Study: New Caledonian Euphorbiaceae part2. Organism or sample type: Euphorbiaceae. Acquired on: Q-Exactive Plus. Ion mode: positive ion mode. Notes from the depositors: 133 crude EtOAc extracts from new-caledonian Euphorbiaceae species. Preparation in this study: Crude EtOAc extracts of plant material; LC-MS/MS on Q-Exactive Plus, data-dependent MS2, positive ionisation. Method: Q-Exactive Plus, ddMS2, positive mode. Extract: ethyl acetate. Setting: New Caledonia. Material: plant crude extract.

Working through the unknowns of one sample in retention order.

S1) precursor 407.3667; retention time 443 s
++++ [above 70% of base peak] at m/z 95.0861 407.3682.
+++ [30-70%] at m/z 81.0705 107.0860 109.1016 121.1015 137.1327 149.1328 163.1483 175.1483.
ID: Low-mass fragments fit 163.1483 C12H19+, 149.1328 C11H17+, 137.1327 C10H17+, 121.1015 C9H13+, 109.1016 C8H13+, 107.0860 C8H11+, 95.0861 C7H11+, 81.0705 C6H9+.

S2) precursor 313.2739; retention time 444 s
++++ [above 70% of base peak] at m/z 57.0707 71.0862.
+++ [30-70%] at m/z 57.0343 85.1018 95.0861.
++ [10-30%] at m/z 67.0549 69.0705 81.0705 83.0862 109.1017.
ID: Low-mass fragments fit 109.1017 C8H13+, 95.0861 C7H11+, 85.1018 C6H13+, 83.0862 C6H11+, 81.0705 C6H9+, 69.0705 C5H9+, 67.0549 C5H7+.

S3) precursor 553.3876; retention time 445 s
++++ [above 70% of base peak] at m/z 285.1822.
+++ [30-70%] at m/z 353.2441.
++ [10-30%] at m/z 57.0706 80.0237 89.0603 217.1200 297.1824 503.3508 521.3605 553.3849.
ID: Low-mass fragments fit 89.0603 C4H9O2+.

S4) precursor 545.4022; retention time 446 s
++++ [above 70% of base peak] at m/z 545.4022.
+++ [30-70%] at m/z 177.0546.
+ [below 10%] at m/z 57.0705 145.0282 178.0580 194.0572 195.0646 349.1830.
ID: No annotation.

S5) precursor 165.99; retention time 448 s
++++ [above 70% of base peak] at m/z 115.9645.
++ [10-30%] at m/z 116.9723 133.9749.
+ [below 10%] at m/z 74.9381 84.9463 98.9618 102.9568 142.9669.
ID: Likely inorganic or metal-containing ion. Confidence 0.80.

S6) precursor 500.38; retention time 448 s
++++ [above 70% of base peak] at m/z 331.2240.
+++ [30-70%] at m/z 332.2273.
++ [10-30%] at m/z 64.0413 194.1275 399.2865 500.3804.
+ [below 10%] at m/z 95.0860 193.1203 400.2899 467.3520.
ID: Low-mass fragments fit 95.0860 C7H11+.

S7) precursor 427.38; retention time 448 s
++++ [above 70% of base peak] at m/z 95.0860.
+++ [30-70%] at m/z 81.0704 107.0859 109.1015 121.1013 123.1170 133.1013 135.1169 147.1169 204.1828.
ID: Low-mass fragments fit 147.1169 C11H15+, 135.1169 C10H15+, 133.1013 C10H13+, 123.1170 C9H15+, 121.1013 C9H13+, 109.1015 C8H13+, 107.0859 C8H11+, 95.0860 C7H11+, 81.0704 C6H9+.

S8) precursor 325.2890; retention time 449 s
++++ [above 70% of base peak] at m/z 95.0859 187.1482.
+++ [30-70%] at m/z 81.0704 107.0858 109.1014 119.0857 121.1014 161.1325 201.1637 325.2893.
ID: Low-mass fragments fit 161.1325 C12H17+, 121.1014 C9H13+, 119.0857 C9H11+, 109.1014 C8H13+, 107.0858 C8H11+, 95.0859 C7H11+, 81.0704 C6H9+.

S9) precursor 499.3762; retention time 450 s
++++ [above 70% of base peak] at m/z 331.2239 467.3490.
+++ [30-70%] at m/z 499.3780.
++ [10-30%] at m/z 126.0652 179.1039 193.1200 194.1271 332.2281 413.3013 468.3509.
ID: No confident match or formula.

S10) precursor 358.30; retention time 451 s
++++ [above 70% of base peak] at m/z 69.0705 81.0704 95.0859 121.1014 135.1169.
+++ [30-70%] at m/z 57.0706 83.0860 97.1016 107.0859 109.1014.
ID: Low-mass fragments fit 135.1169 C10H15+, 121.1014 C9H13+, 109.1014 C8H13+, 107.0859 C8H11+, 97.1016 C7H13+, 95.0859 C7H11+, 83.0860 C6H11+, 81.0704 C6H9+, 69.0705 C5H9+.

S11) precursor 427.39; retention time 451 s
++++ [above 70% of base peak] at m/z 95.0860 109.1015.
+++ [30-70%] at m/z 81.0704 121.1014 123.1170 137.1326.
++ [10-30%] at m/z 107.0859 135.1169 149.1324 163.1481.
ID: Low-mass fragments fit 163.1481 C12H19+, 149.1324 C11H17+, 137.1326 C10H17+, 135.1169 C10H15+, 123.1170 C9H15+, 121.1014 C9H13+, 109.1015 C8H13+, 107.0859 C8H11+, 95.0860 C7H11+, 81.0704 C6H9+.

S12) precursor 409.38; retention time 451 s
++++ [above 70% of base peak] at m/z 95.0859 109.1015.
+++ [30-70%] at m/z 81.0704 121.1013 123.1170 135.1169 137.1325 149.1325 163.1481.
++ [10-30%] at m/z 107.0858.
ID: Low-mass fragments fit 163.1481 C12H19+, 149.1325 C11H17+, 137.1325 C10H17+, 135.1169 C10H15+, 123.1170 C9H15+, 121.1013 C9H13+, 109.1015 C8H13+, 107.0858 C8H11+, 95.0859 C7H11+, 81.0704 C6H9+.

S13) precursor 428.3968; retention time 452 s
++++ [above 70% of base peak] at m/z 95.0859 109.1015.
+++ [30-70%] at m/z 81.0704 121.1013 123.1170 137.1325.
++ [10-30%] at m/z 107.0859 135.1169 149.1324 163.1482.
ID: C30H51O+; most likely C30H50O as [M+H]+. No structure assigned. What was isolated is the M+1 isotope of that ion. Confidence 0.79.

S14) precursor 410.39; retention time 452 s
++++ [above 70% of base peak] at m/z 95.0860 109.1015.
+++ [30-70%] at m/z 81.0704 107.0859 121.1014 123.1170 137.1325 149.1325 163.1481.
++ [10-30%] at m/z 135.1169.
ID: Low-mass fragments fit 163.1481 C12H19+, 149.1325 C11H17+, 137.1325 C10H17+, 135.1169 C10H15+, 123.1170 C9H15+, 121.1014 C9H13+, 109.1015 C8H13+, 107.0859 C8H11+, 95.0860 C7H11+, 81.0704 C6H9+.

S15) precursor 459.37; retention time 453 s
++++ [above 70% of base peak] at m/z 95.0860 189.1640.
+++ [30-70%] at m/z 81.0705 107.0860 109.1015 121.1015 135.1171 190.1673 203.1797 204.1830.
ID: Low-mass fragments fit 135.1171 C10H15+, 121.1015 C9H13+, 109.1015 C8H13+, 107.0860 C8H11+, 95.0860 C7H11+, 81.0705 C6H9+.

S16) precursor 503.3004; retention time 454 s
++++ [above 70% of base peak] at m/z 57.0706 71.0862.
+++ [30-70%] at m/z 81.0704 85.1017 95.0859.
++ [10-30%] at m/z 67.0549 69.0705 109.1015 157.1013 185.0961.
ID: Low-mass fragments fit 157.1013 C12H13+, 109.1015 C8H13+, 95.0859 C7H11+, 85.1017 C6H13+, 81.0704 C6H9+, 71.0862 C5H11+, 69.0705 C5H9+, 67.0549 C5H7+.

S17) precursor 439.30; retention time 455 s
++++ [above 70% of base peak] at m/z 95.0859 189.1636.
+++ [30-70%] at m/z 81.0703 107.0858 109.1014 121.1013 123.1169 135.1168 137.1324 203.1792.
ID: Low-mass fragments fit 137.1324 C10H17+, 135.1168 C10H15+, 123.1169 C9H15+, 121.1013 C9H13+, 109.1014 C8H13+, 107.0858 C8H11+, 95.0859 C7H11+, 81.0703 C6H9+.

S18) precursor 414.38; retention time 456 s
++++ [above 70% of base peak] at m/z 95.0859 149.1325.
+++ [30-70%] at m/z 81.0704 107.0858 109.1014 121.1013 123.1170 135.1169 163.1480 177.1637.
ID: Low-mass fragments fit 163.1480 C12H19+, 149.1325 C11H17+, 135.1169 C10H15+, 123.1170 C9H15+, 121.1013 C9H13+, 109.1014 C8H13+, 107.0858 C8H11+, 95.0859 C7H11+, 81.0704 C6H9+.

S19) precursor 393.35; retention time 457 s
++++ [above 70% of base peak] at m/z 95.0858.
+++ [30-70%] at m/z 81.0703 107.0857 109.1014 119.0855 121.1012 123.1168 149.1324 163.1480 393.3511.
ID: Low-mass fragments fit 163.1480 C12H19+, 149.1324 C11H17+, 123.1168 C9H15+, 121.1012 C9H13+, 119.0855 C9H11+, 109.1014 C8H13+, 107.0857 C8H11+, 95.0858 C7H11+, 81.0703 C6H9+.

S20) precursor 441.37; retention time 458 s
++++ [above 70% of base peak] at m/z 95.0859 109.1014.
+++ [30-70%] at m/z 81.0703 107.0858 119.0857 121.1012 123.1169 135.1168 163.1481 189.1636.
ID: Low-mass fragments fit 163.1481 C12H19+, 135.1168 C10H15+, 123.1169 C9H15+, 121.1012 C9H13+, 119.0857 C9H11+, 109.1014 C8H13+, 107.0858 C8H11+, 95.0859 C7H11+, 81.0703 C6H9+.

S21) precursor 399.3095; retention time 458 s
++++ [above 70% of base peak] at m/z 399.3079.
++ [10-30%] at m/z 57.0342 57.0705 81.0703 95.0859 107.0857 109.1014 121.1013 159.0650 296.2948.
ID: Low-mass fragments fit 121.1013 C9H13+, 109.1014 C8H13+, 107.0857 C8H11+, 95.0859 C7H11+, 81.0703 C6H9+, 57.0705 C4H9+.

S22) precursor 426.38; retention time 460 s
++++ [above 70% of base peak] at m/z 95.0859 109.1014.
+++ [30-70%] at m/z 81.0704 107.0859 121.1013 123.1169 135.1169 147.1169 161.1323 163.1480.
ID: Low-mass fragments fit 163.1480 C12H19+, 161.1323 C12H17+, 147.1169 C11H15+, 135.1169 C10H15+, 123.1169 C9H15+, 121.1013 C9H13+, 109.1014 C8H13+, 107.0859 C8H11+, 95.0859 C7H11+, 81.0704 C6H9+.

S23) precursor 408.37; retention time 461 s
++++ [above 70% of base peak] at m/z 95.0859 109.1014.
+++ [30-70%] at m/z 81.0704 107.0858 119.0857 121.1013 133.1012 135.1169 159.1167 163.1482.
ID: Best ion formula, uncertain: C30H47+. What was isolated is the M+1 isotope of that ion. Confidence 0.81.

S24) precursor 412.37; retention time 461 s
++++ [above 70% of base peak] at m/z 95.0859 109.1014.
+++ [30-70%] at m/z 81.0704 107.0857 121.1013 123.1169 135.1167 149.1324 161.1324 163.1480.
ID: Low-mass fragments fit 163.1480 C12H19+, 161.1324 C12H17+, 149.1324 C11H17+, 135.1167 C10H15+, 123.1169 C9H15+, 121.1013 C9H13+, 109.1014 C8H13+, 107.0857 C8H11+, 95.0859 C7H11+, 81.0704 C6H9+.

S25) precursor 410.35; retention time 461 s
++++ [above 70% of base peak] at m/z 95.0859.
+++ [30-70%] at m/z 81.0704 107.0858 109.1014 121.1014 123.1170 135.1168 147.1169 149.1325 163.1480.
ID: The ion is C29H45O+. What was isolated is the M+1 isotope of that ion. Confidence 0.97.

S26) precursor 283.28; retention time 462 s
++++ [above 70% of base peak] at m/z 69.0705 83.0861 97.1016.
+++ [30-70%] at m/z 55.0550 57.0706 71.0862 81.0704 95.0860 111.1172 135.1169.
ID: Low-mass fragments fit 83.0861 C6H11+, 81.0704 C6H9+, 71.0862 C5H11+, 69.0705 C5H9+.

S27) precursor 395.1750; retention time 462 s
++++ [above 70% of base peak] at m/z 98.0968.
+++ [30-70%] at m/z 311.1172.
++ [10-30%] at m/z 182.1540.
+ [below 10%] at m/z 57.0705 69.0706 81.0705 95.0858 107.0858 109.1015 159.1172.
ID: Low-mass fragments fit 98.0968 C6H12N+, 95.0858 C7H11+, 81.0705 C6H9+.

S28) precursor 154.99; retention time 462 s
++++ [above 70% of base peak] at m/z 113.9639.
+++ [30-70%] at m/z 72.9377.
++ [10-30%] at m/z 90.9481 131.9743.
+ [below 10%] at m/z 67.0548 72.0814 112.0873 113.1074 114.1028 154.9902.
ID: Likely inorganic or metal-containing ion. Confidence 0.80.

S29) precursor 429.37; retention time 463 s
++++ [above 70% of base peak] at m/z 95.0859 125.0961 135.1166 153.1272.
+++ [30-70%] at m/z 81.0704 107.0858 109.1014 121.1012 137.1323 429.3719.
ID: Low-mass fragments fit 153.1272 C10H17O+, 137.1323 C10H17+, 135.1166 C10H15+, 125.0961 C8H13O+, 121.1012 C9H13+, 109.1014 C8H13+, 107.0858 C8H11+, 95.0859 C7H11+, 81.0704 C6H9+.

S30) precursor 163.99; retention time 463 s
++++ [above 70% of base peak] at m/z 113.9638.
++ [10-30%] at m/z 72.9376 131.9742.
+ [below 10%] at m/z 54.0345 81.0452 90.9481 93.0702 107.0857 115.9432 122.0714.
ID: Likely inorganic or metal-containing ion. Confidence 0.80.

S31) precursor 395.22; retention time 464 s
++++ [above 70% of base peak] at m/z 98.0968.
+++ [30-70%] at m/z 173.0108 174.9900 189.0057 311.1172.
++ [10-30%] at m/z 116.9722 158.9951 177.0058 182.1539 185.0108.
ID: Low-mass fragments fit 98.0968 C6H12N+.

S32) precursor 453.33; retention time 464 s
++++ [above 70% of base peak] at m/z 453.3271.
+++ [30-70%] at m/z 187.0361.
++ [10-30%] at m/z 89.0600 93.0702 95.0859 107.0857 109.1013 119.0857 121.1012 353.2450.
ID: Low-mass fragments fit 121.1012 C9H13+, 119.0857 C9H11+, 109.1013 C8H13+, 107.0857 C8H11+, 95.0859 C7H11+, 93.0702 C7H9+, 89.0600 C4H9O2+.

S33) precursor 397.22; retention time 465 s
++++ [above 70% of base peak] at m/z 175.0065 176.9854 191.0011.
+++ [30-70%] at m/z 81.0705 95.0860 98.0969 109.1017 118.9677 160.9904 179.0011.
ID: Low-mass fragments fit 109.1017 C8H13+, 98.0969 C6H12N+, 95.0860 C7H11+, 81.0705 C6H9+.

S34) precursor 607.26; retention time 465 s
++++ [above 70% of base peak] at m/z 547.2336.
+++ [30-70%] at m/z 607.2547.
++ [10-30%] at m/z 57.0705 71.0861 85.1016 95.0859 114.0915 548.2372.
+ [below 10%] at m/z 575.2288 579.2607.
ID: Low-mass fragments fit 114.0915 C6H12NO+, 95.0859 C7H11+, 85.1016 C6H13+, 71.0861 C5H11+.
